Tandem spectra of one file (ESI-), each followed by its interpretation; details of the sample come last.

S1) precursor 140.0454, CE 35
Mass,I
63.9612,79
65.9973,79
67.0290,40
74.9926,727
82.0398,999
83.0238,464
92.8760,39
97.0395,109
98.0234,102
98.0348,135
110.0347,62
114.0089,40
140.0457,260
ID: Precursor loses C2H2O to 98.0348, HNCO to 97.0395. Low-mass fragments fit 110.0347 C4H4N3O-, 98.0348 C3H4N3O-, 98.0234 C4H4NO2-, 97.0395 C4H5N2O-, 83.0238 C3H3N2O-, 82.0398 C3H4N3-. No confident formula. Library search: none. Eluted at 23.2 min.

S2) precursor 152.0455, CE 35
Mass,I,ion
65.0133,155,C3HN2- (C3H5NO2 lost)
65.9974,233,C3NO- (C3H6N2O lost)
66.0086,98,
66.0338,91,C4H4N- (C2H2N2O2 lost)
67.0290,501,C3H3N2- (C3H3NO2 lost)
68.0130,195,C3H2NO- (C3H4N2O lost)
78.9578,382,
81.0446,673,C4H5N2- (C2HNO2 lost)
82.0287,321,C4H4NO- (C2H2N2O lost)
82.0399,239,C3H4N3- (C3H2O2 lost)
83.0238,219,C3H3N2O- (C3H3NO lost)
84.0079,85,C3H2NO2- (C3H4N2 lost)
95.0239,337,C4H3N2O- (C2H3NO lost)
96.0080,79,C4H2NO2- (C2H4N2 lost)
97.0394,116,C4H5N2O- (C2HNO lost)
106.0399,158,C5H4N3- (CH2O2 lost)
107.0240,130,C5H3N2O- (CH3NO lost)
109.0396,678,C5H5N2O- (HNCO lost)
110.0237,413,C5H4NO2- (CH2N2 lost)
110.0349,516,C4H4N3O- (C2H2O lost)
110.0713,183,
111.0189,432,C4H3N2O2- (C2H3N lost)
111.0554,105,
122.0349,185,C5H4N3O- (CH2O lost)
124.0506,307,C5H6N3O- (CO lost)
125.0346,740,C5H5N2O2- (HCN lost)
134.0350,556,C6H4N3O- (H2O lost)
152.0457,999,C6H6N3O2- precursor
ID: Best ion formula, uncertain: C6H6N3O2-. (p = 0.77). Eluted at 23.1 min.

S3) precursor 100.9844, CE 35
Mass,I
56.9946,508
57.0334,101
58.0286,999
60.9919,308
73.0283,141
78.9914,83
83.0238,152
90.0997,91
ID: Precursor loses CO2 to 56.9946. No confident formula. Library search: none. The spectrum may be mixed. Eluted at 23.1 min.

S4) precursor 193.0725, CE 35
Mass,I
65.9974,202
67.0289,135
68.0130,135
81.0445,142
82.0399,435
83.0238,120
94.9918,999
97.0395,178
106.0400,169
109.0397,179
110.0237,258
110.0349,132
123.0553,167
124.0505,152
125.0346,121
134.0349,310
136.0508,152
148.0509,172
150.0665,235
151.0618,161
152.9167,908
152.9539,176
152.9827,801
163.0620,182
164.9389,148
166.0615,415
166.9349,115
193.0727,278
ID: Best ion formula, uncertain: C7H13O6-. Another ion of the same compound would help confirm this. Much of the strong signal is not assigned to this ion. Eluted at 23.3 min.

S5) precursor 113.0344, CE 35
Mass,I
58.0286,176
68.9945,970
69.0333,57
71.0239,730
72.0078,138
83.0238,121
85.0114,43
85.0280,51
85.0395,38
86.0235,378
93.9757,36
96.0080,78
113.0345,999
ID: Precursor loses HCN to 86.0235, CH2O to 83.0238, C2H2O to 71.0239. Low-mass fragments fit 96.0080 C4H2NO2-, 86.0235 C3H4NO2-, 85.0280 C4H5O2-, 83.0238 C3H3N2O-, 72.0078 C2H2NO2-, 71.0239 C2H3N2O-, 58.0286 C2H4NO-. No confident formula. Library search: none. Eluted at 23.2 min.

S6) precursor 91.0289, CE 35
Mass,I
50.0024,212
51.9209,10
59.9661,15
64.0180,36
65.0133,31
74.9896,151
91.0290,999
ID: Low-mass fragments fit 64.0180 C4H2N-. No confident formula. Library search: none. The spectrum may be mixed. Eluted at 23.2 min.

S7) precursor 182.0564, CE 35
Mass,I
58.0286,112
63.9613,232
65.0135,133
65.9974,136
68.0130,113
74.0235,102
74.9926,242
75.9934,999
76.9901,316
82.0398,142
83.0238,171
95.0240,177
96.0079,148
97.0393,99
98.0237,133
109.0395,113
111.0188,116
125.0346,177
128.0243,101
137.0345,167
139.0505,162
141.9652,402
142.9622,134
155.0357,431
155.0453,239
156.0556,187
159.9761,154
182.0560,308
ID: Best ion formula, uncertain: C7H8N3O3-. Another ion of the same compound would help confirm this. Eluted at 23.3 min.

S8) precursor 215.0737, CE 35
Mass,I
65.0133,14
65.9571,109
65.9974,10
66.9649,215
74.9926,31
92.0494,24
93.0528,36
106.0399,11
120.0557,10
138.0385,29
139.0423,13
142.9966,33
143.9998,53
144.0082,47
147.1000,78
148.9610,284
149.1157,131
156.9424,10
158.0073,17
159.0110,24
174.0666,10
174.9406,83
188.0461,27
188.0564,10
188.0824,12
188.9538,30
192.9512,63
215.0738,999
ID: No confident formula. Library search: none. The spectrum may be mixed. Eluted at 23.2 min.

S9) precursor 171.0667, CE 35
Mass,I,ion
53.9218,21,
65.0133,518,C3HN2-
65.9973,34,
72.9919,26,
81.0446,99,
89.0133,298,
90.9702,46,
91.0291,31,C5H3N2- (C4H4N2 lost)
105.0446,266,C6H5N2- (C3H2N2 lost)
106.0398,73,C5H4N3- (C4H3N lost)
109.0400,20,
116.0243,35,
117.0446,58,C7H5N2- (C2H2N2 lost)
118.0400,39,C6H4N3- (C3H3N lost)
127.0755,48,
129.0326,20,
129.0448,79,C8H5N2- (CH2N2 lost)
130.0401,224,C7H4N3- (C2H3N lost)
143.0351,22,
144.0194,112,
144.0305,22,
144.0558,507,C8H6N3- (HCN lost)
145.0398,37,
145.0510,34,C7H5N4- (C2H2 lost)
153.9958,29,
156.0432,42,
168.9604,61,
171.0669,999,C9H7N4- precursor
ID: Best ion formula, uncertain: C9H7N4-. The call may need more than this one scan. (p = 0.74). Eluted at 23.3 min.
Candidates for C9H8N4 [M-H]-, with the chance of each: 2-(2-phenylhydrazinyl)propanedinitrile, N#CC(C#N)NNc1ccccc1: 13%; CC(CC(C#N)C#N)C(C#N)C#N (in silico): 4%; 2-ethylpropane-1,1,3,3-tetracarbonitrile, CCC(C(C#N)C#N)C(C#N)C#N: 4%; none of these: 79%

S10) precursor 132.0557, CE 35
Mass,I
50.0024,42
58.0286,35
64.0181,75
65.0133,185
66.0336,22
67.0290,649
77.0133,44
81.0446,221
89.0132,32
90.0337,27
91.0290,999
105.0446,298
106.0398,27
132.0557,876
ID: Precursor loses HCN to 105.0446. Low-mass fragments fit 105.0446 C6H5N2-, 91.0290 C5H3N2-, 64.0181 C4H2N-. No confident formula. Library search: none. Eluted at 23.2 min.

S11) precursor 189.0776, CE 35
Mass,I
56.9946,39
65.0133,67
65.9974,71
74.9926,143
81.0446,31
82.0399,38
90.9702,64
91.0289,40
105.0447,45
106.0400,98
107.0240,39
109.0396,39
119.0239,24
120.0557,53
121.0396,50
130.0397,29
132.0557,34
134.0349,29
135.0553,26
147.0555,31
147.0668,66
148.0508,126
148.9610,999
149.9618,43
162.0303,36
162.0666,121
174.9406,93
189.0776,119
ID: Low-mass fragments fit 120.0557 C6H6N3-, 106.0400 C5H4N3-. No confident formula. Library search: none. Eluted at 23.2 min.

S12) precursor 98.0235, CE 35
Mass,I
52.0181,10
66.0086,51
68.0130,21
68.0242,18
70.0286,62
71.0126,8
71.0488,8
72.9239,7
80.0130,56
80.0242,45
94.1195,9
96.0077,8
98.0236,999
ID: Precursor loses H2O to 80.0130, CO to 70.0286, CH2O to 68.0130, CH2O2 to 52.0181. Low-mass fragments fit 96.0077 C4H2NO2-, 80.0130 C4H2NO-, 71.0126 C3H3O2-, 70.0286 C3H4NO-, 68.0242 C2H2N3-, 68.0130 C3H2NO-. No confident formula. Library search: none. Eluted at 23.3 min.

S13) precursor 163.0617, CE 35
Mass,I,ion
56.9946,461,
65.0133,209,C3HN2- (C4H6N2O lost)
65.9974,232,C3NO- (C4H7N3 lost)
66.0085,85,
67.0290,76,C3H3N2- (C4H4N2O lost)
81.0446,113,C4H5N2- (C3H2N2O lost)
82.0399,676,C3H4N3- (C4H3NO lost)
83.0239,90,C3H3N2O- (C4H4N2 lost)
92.0241,63,C4H2N3- (C3H5NO lost)
93.0446,55,C5H5N2- (C2H2N2O lost)
94.0286,56,C5H4NO- (C2H3N3 lost)
95.0239,65,C4H3N2O- (C3H4N2 lost)
95.0603,68,C5H7N2- (C2N2O lost)
97.0396,70,C4H5N2O- (C3H2N2 lost)
106.0399,107,C5H4N3- (C2H3NO lost)
109.0397,66,C5H5N2O- (C2H2N2 lost)
119.0241,63,
120.0431,59,
120.0557,260,C6H6N3- (HNCO lost)
121.0398,336,C6H5N2O- (CH2N2 lost)
121.0509,999,C5H5N4- (C2H2O lost)
122.0349,105,C5H4N3O- (C2H3N lost)
122.9665,175,
136.0507,507,C6H6N3O- (HCN lost)
137.0347,62,
140.9772,113,
146.0351,139,C7H4N3O- (NH3 lost)
163.0615,489,C7H7N4O- precursor
ID: Best ion formula, uncertain: C7H7N4O-. The call may need more than this one scan. (p = 0.63). Eluted at 23.3 min.

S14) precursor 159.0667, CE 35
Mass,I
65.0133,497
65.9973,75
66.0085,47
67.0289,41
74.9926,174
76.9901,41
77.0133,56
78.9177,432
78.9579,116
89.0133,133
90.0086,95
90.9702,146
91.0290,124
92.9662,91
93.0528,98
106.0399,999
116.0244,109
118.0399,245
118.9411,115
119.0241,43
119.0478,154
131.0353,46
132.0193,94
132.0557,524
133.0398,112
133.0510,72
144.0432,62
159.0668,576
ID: Precursor loses HCN to 132.0557. Low-mass fragments fit 133.0510 C6H5N4-, 132.0557 C7H6N3-, 118.0399 C6H4N3-, 106.0399 C5H4N3-, 91.0290 C5H3N2-. No confident formula. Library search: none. Eluted at 23.1 min.

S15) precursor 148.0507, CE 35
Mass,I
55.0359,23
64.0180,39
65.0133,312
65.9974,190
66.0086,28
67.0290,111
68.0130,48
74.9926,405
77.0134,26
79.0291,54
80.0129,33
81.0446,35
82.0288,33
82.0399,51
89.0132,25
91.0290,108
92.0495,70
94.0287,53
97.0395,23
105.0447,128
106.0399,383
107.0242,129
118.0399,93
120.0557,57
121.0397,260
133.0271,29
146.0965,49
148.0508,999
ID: Precursor loses HCN to 121.0397, CH2O to 118.0399, C2H2O to 106.0399, HNCO to 105.0447. Low-mass fragments fit 120.0557 C6H6N3-, 118.0399 C6H4N3-, 106.0399 C5H4N3-, 105.0447 C6H5N2-, 94.0287 C5H4NO-, 92.0495 C6H6N-, 91.0290 C5H3N2-, 82.0399 C3H4N3-, 81.0446 C4H5N2-, 80.0129 C4H2NO-, 79.0291 C4H3N2-, 68.0130 C3H2NO-, 67.0290 C3H3N2-, 64.0180 C4H2N-. No confident formula. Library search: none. Eluted at 23.2 min.

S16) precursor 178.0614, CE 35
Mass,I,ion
65.0134,362,C3HN2-
65.9974,417,C3NO-
67.0290,260,C3H3N2-
68.0131,294,C3H2NO-
81.0445,239,C4H5N2- (C4H3NO2 lost)
82.0398,444,C3H4N3- (C5H4O2 lost)
83.0239,228,C3H3N2O- (C5H5NO lost)
91.0290,164,C5H3N2- (C3H5NO2 lost)
95.0241,188,C4H3N2O- (C4H5NO lost)
96.0079,254,C4H2NO2- (C4H6N2 lost)
97.0395,262,C4H5N2O- (C4H3NO lost)
106.0399,185,C5H4N3- (C3H4O2 lost)
107.0240,287,C5H3N2O- (C3H5NO lost)
109.0396,437,C5H5N2O- (C3H3NO lost)
110.0237,285,C5H4NO2- (C3H4N2 lost)
119.0240,419,
121.0397,366,C6H5N2O- (C2H3NO lost)
125.0347,178,C5H5N2O2- (C3H3N lost)
133.0398,238,C7H5N2O- (CH3NO lost)
135.0555,172,C7H7N2O- (HNCO lost)
136.0509,301,C6H6N3O- (C2H2O lost)
137.0347,374,C6H5N2O2- (C2H3N lost)
148.0508,250,C7H6N3O- (CH2O lost)
150.0663,196,C7H8N3O- (CO lost)
151.0506,668,C7H7N2O2- (HCN lost)
151.0618,218,
160.0508,335,C8H6N3O- (H2O lost)
178.0617,999,C8H8N3O2- precursor
ID: Best ion formula, uncertain: C8H8N3O2-. (p = 0.85). Eluted at 23.3 min.

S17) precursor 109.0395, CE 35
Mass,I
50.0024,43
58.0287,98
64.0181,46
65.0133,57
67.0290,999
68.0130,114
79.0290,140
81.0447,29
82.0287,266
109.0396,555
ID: Precursor loses HCN to 82.0287, CH2O to 79.0290, C2H2O to 67.0290. Low-mass fragments fit 82.0287 C4H4NO-, 79.0290 C4H3N2-, 68.0130 C3H2NO-, 67.0290 C3H3N2-. No confident formula. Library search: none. Eluted at 23.2 min.

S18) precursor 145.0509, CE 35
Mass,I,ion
64.0181,43,C4H2N- (C3H3N3 lost)
65.0134,103,C3HN2- (C4H4N2 lost)
77.0134,109,C4HN2- (C3H4N2 lost)
91.0290,53,C5H3N2- (C2H2N2 lost)
104.0242,66,
105.0323,42,
118.0400,999,C6H4N3- (HCN lost)
119.0242,30,
145.0511,566,C7H5N4- precursor
ID: C7H5N4-; most likely C7H6N4 as [M-H]-. No structure assigned. (p = 0.81). Eluted at 23.2 min.

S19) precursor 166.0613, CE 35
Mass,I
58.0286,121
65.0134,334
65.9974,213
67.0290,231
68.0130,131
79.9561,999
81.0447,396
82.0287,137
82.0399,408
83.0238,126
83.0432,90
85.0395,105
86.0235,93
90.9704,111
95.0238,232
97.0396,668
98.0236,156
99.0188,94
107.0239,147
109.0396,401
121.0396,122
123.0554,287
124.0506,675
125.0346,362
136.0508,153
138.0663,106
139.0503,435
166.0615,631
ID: Precursor loses HCN to 139.0503, C2H2O to 124.0506, HNCO to 123.0554, CH3NO to 121.0396. Low-mass fragments fit 139.0503 C6H7N2O2-, 138.0663 C6H8N3O-, 125.0346 C5H5N2O2-, 124.0506 C5H6N3O-, 123.0554 C6H7N2O-, 109.0396 C5H5N2O-, 99.0188 C3H3N2O2-, 98.0236 C4H4NO2-, 97.0396 C4H5N2O-, 95.0238 C4H3N2O-, 86.0235 C3H4NO2-, 85.0395 C3H5N2O-, 83.0238 C3H3N2O-, 82.0399 C3H4N3-, 82.0287 C4H4NO-, 81.0447 C4H5N2-, 68.0130 C3H2NO-, 67.0290 C3H3N2-. No confident formula. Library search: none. Eluted at 23.2 min.

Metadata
MS platform: Q Exactive
Run details: method: HILIC negative mode DDA; material: marine particulate matter on filter; treatment: 13C7,15N-labelled homarine; latitude and longitude as deposited: 48.15 N, 123.01 W; setting: Puget Sound seawater, 8 m depth, summer; dose: 90 nM; time: 24 hours
Title: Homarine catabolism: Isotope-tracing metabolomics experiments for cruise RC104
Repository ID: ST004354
